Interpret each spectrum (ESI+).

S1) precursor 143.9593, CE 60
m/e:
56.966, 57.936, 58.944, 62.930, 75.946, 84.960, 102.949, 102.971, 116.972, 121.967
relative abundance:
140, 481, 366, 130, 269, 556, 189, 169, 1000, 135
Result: Reads as inorganic or metal-containing ion. Estimated probability 0.80. RT 0.5 min.

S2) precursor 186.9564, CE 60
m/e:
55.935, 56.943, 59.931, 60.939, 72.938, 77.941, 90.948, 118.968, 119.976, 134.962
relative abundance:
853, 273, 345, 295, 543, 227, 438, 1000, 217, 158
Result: Reads as inorganic or metal-containing ion. Estimated probability 0.80. The spectrum may be mixed. RT 0.9 min.

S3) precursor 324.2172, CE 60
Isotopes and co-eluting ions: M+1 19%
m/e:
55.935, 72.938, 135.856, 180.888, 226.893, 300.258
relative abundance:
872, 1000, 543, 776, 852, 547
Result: Best ion formula, uncertain: C18H30NO4+. Much of the strong signal is not assigned to this ion. RT 0.2 min.

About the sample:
Acquired on: Thermo Q Exactive Orbitrap
This injection: run type: pooled QC; duration: 2 weeks; material: Feces; chromatography: Reversed phase; ACQUITY UPLC HSS T3 (100 x 2.1mm, 1.8um)
Project: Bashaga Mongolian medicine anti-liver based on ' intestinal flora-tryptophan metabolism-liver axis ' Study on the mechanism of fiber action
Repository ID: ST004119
